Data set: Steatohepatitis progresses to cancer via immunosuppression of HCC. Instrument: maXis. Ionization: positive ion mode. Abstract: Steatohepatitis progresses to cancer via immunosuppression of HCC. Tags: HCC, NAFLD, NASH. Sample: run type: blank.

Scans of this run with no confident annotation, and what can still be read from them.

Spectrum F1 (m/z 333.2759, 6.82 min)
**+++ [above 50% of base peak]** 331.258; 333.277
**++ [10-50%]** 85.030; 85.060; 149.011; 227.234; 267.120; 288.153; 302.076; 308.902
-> Best ion formula, uncertain: C20H38NaO2+. Another ion of the same compound would help confirm this.

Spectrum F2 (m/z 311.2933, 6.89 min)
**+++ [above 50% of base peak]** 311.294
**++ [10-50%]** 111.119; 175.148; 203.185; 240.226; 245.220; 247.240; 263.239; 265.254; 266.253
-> Best ion formula, uncertain: C20H39O2+. Much of the strong signal is not assigned to this ion.

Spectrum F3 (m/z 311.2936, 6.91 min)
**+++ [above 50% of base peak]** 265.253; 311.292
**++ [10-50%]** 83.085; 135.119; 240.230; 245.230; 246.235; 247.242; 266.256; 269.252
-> A weak lead: FA 18:1 ethyl ester, C20H38O2, [M+H]+.

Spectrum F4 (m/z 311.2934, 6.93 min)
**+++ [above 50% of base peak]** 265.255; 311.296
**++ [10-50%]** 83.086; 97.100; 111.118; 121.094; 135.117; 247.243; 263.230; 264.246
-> Likely formula C20H38O2 ([M+H]+, ion C20H39O2+).

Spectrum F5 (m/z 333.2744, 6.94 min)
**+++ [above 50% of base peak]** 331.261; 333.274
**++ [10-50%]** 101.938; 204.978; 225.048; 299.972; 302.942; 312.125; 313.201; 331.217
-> Best ion formula, uncertain: C20H38NaO2+. Another ion of the same compound would help confirm this. Much of the strong signal is not assigned to this ion.

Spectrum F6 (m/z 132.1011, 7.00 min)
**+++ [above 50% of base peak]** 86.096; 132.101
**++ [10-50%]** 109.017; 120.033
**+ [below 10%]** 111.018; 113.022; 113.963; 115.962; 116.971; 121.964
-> [M+H]+ of C6H13NO2; a weak lead is Leucine, CC(C)CC(N)C(=O)O or something close to it. This scan alone may not settle the call.
Possible structures for C6H13NO2 [M+H]+ (probability): Leucine, CC(C)CC(N)C(=O)O 0.52 | Isoleucine, CCC(C)C(N)C(=O)O 0.06 | other 0.42
Peak assignments: m/z 86.096 C5H12N+ (CH2O2 lost) | m/z 132.101 precursor

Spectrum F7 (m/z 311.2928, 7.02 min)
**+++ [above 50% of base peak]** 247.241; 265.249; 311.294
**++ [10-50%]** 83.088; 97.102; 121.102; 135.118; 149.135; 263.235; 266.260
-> Likely formula C20H38O2 ([M+H]+, ion C20H39O2+).

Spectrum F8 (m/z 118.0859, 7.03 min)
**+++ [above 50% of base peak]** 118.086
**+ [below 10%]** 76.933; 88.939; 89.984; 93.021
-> Best ion formula, uncertain: C5H12NO2+.

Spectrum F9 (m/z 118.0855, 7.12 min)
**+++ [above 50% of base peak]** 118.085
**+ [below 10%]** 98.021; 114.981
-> Best ion formula, uncertain: C5H12NO2+. This scan alone may not settle the call.

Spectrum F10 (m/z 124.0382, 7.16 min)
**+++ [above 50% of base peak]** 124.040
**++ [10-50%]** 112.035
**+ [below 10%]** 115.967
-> Ion formula C6H6NO2+; adduct and structure open. This scan alone may not settle the call.

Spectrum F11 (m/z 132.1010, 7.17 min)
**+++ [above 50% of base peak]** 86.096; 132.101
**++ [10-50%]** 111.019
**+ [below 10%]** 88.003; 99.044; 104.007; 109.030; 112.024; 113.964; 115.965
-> [M+H]+ of C6H13NO2; a weak lead is Leucine, CC(C)CC(N)C(=O)O or something close to it. This scan alone may not settle the call.
Possible structures for C6H13NO2 [M+H]+ (probability): Leucine, CC(C)CC(N)C(=O)O 0.52 | Isoleucine, CCC(C)C(N)C(=O)O 0.06 | other 0.42
Peak assignments: m/z 86.096 C5H12N+ (CH2O2 lost) | m/z 132.101 precursor

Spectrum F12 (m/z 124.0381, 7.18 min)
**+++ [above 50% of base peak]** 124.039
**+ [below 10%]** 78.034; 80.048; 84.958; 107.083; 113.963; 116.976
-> Best ion formula, uncertain: C6H6NO2+. This scan alone may not settle the call.

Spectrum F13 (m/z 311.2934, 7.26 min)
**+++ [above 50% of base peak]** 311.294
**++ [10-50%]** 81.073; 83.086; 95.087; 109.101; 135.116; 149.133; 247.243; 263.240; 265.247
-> Ion formula C20H39O2+; adduct and structure open.

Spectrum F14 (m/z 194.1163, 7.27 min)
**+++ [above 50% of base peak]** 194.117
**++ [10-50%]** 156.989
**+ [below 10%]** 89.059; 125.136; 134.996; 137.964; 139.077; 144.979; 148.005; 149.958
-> Best ion formula, uncertain: C11H16NO2+. This scan alone may not settle the call.

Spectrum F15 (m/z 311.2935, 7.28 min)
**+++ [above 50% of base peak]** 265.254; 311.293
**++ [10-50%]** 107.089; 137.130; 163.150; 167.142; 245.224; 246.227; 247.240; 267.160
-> Likely formula C20H38O2 ([M+H]+, ion C20H39O2+).

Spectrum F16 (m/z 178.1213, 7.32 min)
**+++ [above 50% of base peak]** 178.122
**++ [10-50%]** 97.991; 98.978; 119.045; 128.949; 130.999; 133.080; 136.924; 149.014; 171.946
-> Best ion formula, uncertain: C11H16NO+. This scan alone may not settle the call. Much of the strong signal is not assigned to this ion.

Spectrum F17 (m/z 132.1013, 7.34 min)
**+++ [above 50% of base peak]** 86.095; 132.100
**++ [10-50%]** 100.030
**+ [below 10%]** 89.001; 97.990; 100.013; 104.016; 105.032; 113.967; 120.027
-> Ranked ion formulas (unconfirmed): C6H14NO2+ (25% of fragment height). Mass differences fit CH2O2 to 86.095. Low-mass fragments fit 86.095 C5H12N+. Possible markers: 86.095 (leucine or isoleucine immonium).

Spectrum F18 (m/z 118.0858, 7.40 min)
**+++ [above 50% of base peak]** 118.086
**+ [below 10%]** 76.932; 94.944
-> Best ion formula, uncertain: C5H12NO2+.

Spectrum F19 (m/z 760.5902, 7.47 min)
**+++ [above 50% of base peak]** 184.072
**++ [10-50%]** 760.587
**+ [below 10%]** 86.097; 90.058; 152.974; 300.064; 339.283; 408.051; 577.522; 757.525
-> Likely formula C42H82NO8P ([M+H]+, ion C42H83NO8P+).
Peak assignments: m/z 86.097 C5H12N+ | m/z 184.072 C5H15NO4P+ | m/z 760.587 precursor

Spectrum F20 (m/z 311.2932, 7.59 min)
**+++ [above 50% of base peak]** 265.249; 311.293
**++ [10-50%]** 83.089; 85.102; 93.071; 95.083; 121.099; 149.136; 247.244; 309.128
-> Best ion formula, uncertain: C20H39O2+. Much of the strong signal is not assigned to this ion.

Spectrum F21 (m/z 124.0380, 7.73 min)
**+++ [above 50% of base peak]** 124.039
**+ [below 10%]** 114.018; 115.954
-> Ion formula C6H6NO2+; adduct and structure open. This scan alone may not settle the call.

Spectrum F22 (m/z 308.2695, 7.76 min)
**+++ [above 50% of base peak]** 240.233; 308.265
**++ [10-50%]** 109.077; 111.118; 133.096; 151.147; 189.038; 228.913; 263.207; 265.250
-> Ranked ion formulas (unconfirmed): C18H34N3O+ (41% of fragment height). Low-mass fragments fit 111.118 C8H15+, 109.077 C6H9N2+.

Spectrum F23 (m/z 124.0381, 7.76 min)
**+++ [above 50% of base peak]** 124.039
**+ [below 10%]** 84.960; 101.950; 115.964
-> Best ion formula, uncertain: C6H6NO2+. This scan alone may not settle the call.

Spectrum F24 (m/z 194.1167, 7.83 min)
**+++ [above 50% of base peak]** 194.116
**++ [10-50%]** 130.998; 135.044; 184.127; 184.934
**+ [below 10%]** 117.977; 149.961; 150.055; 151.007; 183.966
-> Best ion formula, uncertain: C11H16NO2+. This scan alone may not settle the call.

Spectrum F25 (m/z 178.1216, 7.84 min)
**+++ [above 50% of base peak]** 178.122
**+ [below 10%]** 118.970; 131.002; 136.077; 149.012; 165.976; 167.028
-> Ion formula C11H16NO+; adduct and structure open. This scan alone may not settle the call.

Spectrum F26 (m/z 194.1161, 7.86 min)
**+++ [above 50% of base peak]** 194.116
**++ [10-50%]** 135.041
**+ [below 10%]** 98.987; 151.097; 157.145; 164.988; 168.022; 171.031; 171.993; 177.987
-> Best ion formula, uncertain: C11H16NO2+. This scan alone may not settle the call.

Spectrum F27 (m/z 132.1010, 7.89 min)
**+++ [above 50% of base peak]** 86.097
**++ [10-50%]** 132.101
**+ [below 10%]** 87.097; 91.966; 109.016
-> [M+H]+ of C6H13NO2; a weak lead is Leucine, CC(C)CC(N)C(=O)O or something close to it. Class: Carboxylic acids and derivatives.
Possible structures for C6H13NO2 [M+H]+ (probability): Leucine, CC(C)CC(N)C(=O)O 0.65 | Isoleucine, CCC(C)C(N)C(=O)O 0.05 | other 0.30
Peak assignments: m/z 86.097 C5H12N+ (CH2O2 lost) | m/z 132.101 precursor

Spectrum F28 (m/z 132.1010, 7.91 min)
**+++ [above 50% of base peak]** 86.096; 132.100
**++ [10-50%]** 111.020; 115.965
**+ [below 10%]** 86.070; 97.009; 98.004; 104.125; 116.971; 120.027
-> Likely formula C6H13NO2 ([M+H]+, ion C6H14NO2+). This scan alone may not settle the call.
Possible structures for C6H13NO2 [M+H]+ (probability): Leucine, CC(C)CC(N)C(=O)O 0.47 | Isoleucine, CCC(C)C(N)C(=O)O 0.06 | other 0.47
Peak assignments: m/z 86.096 C5H12N+ (CH2O2 lost) | m/z 132.100 precursor

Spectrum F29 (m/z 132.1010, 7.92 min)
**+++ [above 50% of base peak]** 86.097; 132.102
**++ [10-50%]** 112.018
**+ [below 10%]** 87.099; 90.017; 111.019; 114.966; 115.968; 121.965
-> [M+H]+ of C6H13NO2; a weak lead is Leucine, CC(C)CC(N)C(=O)O or something close to it. This scan alone may not settle the call.
Possible structures for C6H13NO2 [M+H]+ (probability): Leucine, CC(C)CC(N)C(=O)O 0.67 | Isoleucine, CCC(C)C(N)C(=O)O 0.04 | other 0.29
Peak assignments: m/z 86.097 C5H12N+ (CH2O2 lost) | m/z 132.102 precursor

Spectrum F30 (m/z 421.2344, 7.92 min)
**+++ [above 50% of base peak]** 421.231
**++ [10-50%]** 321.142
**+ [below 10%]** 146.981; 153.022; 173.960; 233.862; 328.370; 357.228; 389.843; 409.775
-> Tentatively Tri(butoxyethyl)phosphate, CCCCOCCOP(=O)(OCCOCCCC)OCCOCCCC (C18H39O7P, [M+Na]+).
